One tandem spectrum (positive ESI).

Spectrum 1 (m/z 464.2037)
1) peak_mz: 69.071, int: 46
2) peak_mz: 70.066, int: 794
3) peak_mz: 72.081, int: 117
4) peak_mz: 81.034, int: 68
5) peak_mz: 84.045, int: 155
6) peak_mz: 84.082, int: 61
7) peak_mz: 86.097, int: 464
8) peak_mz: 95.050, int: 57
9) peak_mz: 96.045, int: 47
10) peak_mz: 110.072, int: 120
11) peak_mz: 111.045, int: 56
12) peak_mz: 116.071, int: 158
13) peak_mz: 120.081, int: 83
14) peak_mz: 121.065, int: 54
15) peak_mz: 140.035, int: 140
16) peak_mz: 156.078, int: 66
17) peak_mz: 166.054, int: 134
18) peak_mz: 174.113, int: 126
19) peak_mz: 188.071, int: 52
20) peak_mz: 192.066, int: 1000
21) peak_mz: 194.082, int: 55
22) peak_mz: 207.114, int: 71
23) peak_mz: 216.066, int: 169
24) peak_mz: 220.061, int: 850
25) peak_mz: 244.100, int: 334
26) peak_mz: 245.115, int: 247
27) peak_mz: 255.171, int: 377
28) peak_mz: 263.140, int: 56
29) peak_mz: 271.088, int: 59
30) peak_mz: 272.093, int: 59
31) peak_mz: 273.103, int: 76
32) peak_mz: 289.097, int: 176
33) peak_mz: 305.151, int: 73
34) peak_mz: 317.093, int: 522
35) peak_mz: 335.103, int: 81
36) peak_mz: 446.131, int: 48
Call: Fragments with one fitting formula: 174.113 C8H16NO3+, 140.035 C6H6NO3+, 121.065 C8H9O+, 120.081 C8H10N+, 116.071 C5H10NO2+, 111.045 C6H7O2+, 110.072 C5H8N3+, 86.097 C5H12N+, 84.082 C5H10N+, 84.045 C4H6NO+, 72.081 C4H10N+, 70.066 C4H8N+. Commonly read as 86.097 (leucine or isoleucine immonium), 84.045 (glutamate or glutamine fragment), 70.066 (proline immonium), though other structures fit. Elutes at 500 s.

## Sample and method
Source given for the study: cereal vinegar sediment (food)
MS platform: Q Exactive HF-X
Study design: Untargeted LC-MS/MS profiling of the metabolite composition of cereal vinegar sediment, a precipitate from traditional grain vinegar. Runs are replicate extracts of the same sediment in positive mode; the hepatoprotective mouse study is not part of these runs.
Extract: 80% methanol
Material: cereal vinegar sediment
Method: positive mode, HSS T3, Q Exactive HF-X
Dataset: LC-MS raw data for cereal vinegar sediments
